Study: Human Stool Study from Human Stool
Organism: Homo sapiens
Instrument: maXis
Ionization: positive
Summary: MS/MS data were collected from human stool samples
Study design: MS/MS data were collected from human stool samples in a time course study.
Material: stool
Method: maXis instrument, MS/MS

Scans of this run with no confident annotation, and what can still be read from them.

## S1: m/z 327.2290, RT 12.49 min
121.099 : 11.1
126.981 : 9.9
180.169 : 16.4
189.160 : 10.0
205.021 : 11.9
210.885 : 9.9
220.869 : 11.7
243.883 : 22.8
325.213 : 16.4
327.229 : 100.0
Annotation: Ion formula probably C20H32NaO2+. A better scan would help confirm this.

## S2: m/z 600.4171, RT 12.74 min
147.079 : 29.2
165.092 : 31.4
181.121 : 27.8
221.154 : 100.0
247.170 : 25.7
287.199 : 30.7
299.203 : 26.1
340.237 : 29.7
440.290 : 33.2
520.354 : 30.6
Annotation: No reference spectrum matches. Formula: undetermined.

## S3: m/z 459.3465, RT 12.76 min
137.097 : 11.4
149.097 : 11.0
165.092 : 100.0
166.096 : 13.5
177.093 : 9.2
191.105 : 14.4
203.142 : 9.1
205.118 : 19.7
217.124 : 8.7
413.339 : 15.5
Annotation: Ion formula C29H47O4+; adduct and structure open. A better scan would help confirm this. (p = 0.95).
Peak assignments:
m/z 217.124 C14H17O2+
m/z 177.093 C11H13O2+
m/z 165.092 C10H13O2+
m/z 149.097 C10H13O+
m/z 137.097 C9H13O+

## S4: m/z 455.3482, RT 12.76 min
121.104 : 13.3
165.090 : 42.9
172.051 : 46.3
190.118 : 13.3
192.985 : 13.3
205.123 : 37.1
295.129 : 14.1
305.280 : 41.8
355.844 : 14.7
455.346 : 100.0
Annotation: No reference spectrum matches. Formula: undetermined.

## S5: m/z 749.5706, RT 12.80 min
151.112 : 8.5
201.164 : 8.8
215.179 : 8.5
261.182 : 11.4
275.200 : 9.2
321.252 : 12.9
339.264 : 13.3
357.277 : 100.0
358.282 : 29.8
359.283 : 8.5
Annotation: Ion formula probably C48H77O6+. A better scan would help confirm this.

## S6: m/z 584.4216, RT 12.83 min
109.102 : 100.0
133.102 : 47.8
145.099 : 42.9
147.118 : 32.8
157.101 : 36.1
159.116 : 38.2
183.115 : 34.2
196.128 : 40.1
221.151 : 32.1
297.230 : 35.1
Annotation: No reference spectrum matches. Formula: undetermined. Small ions: 147.118 C11H15+, 133.102 C10H13+, 109.102 C8H13+.

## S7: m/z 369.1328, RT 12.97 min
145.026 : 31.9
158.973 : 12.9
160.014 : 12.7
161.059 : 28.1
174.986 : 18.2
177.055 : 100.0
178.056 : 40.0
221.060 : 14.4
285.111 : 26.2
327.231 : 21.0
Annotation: Ion formula probably C21H21O6+. Some main peaks are unassigned, so the spectrum may be mixed.

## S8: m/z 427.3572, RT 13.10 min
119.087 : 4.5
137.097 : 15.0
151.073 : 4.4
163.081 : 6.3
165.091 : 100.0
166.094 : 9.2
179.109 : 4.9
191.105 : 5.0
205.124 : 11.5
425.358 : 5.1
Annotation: C29H47O2+; most likely C29H46O2 as [M+H]+. No structure assigned. Class: Prenol lipids. (p = 0.80).
Possible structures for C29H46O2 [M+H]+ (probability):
Cc1c(C)c2c(c(C)c1O)CCC(C)(CCCC(C)CC=CC(C)C=CCC(C)C)O2 14%
CC(C)=CCCC(C)=CCCC(C)CCCC1(C)CCc2c(C)c(O)c(C)c(C)c2O1 10%
other 76%
Peak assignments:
m/z 205.124 C13H17O2+
m/z 165.091 C10H13O2+
m/z 137.097 C9H13O+
m/z 119.087 C9H11+

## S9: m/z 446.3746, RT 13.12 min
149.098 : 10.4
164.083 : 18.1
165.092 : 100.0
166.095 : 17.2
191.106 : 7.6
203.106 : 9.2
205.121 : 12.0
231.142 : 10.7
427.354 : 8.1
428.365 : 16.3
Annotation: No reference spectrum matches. Tentative formulas, best first: C27H48N3O2+ (65% of fragment height). If right, neutral C27H47N3O2, [M+H]+. Under C27H48N3O2+: assigned ions: 428.365 C27H46N3O+, 165.092 C10H13O2+, 164.083 C8H10N3O+. Neutral losses: H2O to 428.365.

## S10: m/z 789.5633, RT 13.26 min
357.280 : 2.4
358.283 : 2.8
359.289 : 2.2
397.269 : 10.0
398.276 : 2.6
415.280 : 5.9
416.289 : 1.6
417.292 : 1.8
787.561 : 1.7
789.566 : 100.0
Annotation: Ion formula probably C48H78NaO7+. A better scan would help confirm this.

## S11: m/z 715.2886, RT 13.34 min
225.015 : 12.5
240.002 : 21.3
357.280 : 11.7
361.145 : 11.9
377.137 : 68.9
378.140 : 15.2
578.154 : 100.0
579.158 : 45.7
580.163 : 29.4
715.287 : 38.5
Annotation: Ion formula probably C42H44NaO9+. (p = 0.56).
Possible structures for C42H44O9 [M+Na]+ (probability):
CC(C)=CCCC(C)=CCOc1c2c(cc3occc13)OC1(C=C2)OC(CCC(C)=CCOc2c3ccoc3cc3oc(=O)ccc23)C(C)(C)O1 39%
other 61%
Peak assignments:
m/z 715.287 C42H44NaO9+ (precursor)
m/z 578.154 C32H27NaO9+•
m/z 377.137 C21H22NaO5+

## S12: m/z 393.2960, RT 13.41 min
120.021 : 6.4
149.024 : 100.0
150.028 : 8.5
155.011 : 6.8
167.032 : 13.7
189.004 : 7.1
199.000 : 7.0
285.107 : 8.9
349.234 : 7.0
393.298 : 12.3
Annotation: Ion formula probably C22H42NaO4+. A better scan would help confirm this.

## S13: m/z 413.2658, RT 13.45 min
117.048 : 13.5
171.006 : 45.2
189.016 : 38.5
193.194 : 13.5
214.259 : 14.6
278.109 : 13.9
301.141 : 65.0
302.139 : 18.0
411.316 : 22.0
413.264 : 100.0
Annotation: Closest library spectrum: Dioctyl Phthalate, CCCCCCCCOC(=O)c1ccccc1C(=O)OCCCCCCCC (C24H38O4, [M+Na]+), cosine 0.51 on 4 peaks; too weak to name it. Formula: undetermined.

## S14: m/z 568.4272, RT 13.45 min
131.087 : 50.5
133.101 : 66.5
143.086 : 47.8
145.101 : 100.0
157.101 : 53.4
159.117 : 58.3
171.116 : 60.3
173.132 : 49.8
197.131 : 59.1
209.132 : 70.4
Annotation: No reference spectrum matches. Formula: undetermined. Small ions: 159.117 C12H15+, 145.101 C11H13+, 143.086 C11H11+, 131.087 C10H11+.

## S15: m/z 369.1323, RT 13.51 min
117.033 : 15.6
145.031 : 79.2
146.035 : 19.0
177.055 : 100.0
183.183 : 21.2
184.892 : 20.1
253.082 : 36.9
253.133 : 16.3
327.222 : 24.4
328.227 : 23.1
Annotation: Ion formula probably C19H22NaO6+. Some main peaks are unassigned, so the spectrum may be mixed.

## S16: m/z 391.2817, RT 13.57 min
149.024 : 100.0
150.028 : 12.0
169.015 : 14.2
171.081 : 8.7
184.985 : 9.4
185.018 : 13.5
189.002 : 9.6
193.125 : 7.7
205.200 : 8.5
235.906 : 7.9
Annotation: Ion formula probably C22H40NaO4+. A better scan would help confirm this.

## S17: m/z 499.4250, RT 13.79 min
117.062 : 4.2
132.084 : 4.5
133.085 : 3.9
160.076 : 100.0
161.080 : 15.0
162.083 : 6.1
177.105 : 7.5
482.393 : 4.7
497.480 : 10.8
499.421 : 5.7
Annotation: [M+H]+ of C32H54N2O2; a weak lead is N-behenoyl-5-hydroxytryptamide, CCCCCCCCCCCCCCCCCCCCCC(=O)NCCc1c[nH]c2ccc(O)cc12 or something close to it. A better scan would help confirm this. (p = 0.54).
Possible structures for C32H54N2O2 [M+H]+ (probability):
N-behenoyl-5-hydroxytryptamide, CCCCCCCCCCCCCCCCCCCCCC(=O)NCCc1c[nH]c2ccc(O)cc12 25%
other 75%
Peak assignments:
m/z 160.076 C10H10NO+

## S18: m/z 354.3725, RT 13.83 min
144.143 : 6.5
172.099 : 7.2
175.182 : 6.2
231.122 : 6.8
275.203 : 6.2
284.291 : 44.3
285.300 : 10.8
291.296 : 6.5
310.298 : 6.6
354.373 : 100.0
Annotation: Ion formula C23H48NO+; adduct and structure open. A better scan would help confirm this.

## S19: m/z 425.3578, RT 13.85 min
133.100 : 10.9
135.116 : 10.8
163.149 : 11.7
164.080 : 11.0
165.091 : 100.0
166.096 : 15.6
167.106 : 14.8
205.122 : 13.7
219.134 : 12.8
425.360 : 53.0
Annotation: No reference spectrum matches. Formula: undetermined. Small ions: 163.149 C12H19+.

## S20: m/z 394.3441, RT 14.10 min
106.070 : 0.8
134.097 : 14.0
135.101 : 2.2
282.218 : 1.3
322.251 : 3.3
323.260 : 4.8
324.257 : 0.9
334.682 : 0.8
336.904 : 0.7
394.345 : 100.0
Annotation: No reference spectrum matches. Tentative formulas, best first: C23H44N3O2+ (49% of fragment height). Small ions: 134.097 C9H12N+.

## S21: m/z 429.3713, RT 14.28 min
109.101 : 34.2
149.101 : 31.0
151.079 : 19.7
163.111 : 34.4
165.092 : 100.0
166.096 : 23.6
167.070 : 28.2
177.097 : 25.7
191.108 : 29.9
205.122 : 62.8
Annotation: Ion formula C29H49O2+; adduct and structure open. A better scan would help confirm this. Some main peaks are unassigned, so the spectrum may be mixed.

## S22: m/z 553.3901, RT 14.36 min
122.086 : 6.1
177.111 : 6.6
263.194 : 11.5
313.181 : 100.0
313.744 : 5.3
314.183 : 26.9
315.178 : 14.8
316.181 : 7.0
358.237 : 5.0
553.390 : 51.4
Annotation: Ion formula probably C35H53O5+. A better scan would help confirm this. (p = 0.77).
Possible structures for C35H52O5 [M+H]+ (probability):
8-Hydroxyhyperforin 8,1-hemiacetal, CC(C)=CCCC1(C)C(CC=C(C)C)CC2(CC=C(C)C)C(=O)C3(CC=C(C)C)OC2(O)C1(C(=O)C(C)C)C3=O 10%
other 90%
Peak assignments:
m/z 553.390 C35H53O5+ (precursor)
m/z 313.181 C20H25O3+

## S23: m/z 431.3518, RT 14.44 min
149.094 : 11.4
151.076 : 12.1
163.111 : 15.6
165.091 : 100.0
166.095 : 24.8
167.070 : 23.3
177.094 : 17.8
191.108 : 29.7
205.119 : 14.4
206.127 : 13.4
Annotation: Ion formula probably C28H47O3+. A better scan would help confirm this. (p = 0.69).
Peak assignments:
m/z 191.108 C12H15O2+
m/z 167.070 C9H11O3+
m/z 165.091 C10H13O2+
m/z 163.111 C11H15O+
m/z 151.076 C9H11O2+

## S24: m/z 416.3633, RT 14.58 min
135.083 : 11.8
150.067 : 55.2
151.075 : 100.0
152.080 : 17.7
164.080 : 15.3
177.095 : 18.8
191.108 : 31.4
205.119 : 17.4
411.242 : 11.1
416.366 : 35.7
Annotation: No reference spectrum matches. Formula: undetermined.

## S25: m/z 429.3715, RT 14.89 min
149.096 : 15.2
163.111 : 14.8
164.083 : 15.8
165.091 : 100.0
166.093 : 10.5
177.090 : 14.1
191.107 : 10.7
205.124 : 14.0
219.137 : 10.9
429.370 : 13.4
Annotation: C29H49O2+; most likely C29H48O2 as [M+H]+. No structure assigned. Class: Prenol lipids. (p = 0.73).
Possible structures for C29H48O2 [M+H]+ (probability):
C=C(C)CCCC(C)CCCC(C)CCCC1(C)CCc2c(C)c(O)c(C)c(C)c2O1 30%
C=C(C)C(CCC(C)CCCC(C)C)CCC1(C)CCc2c(C)c(O)c(C)c(C)c2O1 3%
other 67%
Peak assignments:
m/z 429.370 C29H49O2+ (precursor)
m/z 205.124 C13H17O2+
m/z 191.107 C12H15O2+
m/z 165.091 C10H13O2+
m/z 164.083 C10H12O2+•
m/z 149.096 C10H13O+

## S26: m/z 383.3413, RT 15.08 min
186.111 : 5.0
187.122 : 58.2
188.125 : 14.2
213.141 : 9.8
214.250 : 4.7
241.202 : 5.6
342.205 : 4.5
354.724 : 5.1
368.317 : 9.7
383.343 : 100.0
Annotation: Ion formula probably C26H43N2+. A better scan would help confirm this.

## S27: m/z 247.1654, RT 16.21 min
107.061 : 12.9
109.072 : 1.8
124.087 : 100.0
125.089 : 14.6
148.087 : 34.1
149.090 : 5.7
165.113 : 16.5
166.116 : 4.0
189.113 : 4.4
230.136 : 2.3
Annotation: Ion formula probably C12H19N6+. A better scan would help confirm this. (p = 0.74).
Peak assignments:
m/z 124.087 C6H10N3+
m/z 107.061 C6H7N2+

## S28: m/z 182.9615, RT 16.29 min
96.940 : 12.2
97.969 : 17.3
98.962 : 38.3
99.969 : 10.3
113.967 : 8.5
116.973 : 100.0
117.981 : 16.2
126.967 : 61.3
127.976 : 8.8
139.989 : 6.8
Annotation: Likely inorganic or metal-containing ion. (p = 0.80)

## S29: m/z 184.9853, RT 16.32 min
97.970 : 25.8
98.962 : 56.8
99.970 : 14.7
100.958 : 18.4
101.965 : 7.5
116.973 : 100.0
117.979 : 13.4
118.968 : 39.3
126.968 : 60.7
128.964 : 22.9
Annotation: Likely inorganic or metal-containing ion. (p = 0.80)

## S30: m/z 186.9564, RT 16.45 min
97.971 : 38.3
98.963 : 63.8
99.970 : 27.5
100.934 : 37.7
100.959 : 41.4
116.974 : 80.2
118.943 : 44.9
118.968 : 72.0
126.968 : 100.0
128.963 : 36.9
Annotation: Likely inorganic or metal-containing ion. A better scan would help confirm this. (p = 0.78)

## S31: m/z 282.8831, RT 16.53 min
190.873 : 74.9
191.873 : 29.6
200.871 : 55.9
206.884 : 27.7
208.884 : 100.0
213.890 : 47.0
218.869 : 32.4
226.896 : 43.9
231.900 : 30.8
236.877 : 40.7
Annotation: Likely inorganic or metal-containing ion. (p = 0.80)

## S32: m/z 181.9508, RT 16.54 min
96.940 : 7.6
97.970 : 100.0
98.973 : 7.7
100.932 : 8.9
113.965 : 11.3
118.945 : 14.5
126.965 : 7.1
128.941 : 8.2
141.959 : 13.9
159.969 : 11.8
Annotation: Likely inorganic or metal-containing ion. (p = 0.80)

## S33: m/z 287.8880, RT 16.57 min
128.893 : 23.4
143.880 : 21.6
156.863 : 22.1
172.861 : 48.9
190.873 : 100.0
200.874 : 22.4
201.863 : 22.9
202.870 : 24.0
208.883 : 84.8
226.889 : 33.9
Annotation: Ion formula probably C5H4BrN3NaOS2+. Some main peaks are unassigned, so the spectrum may be mixed.

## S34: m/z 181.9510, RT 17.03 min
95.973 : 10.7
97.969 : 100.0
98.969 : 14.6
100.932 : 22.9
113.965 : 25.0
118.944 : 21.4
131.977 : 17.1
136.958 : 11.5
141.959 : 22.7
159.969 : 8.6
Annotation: Likely inorganic or metal-containing ion. (p = 0.80)
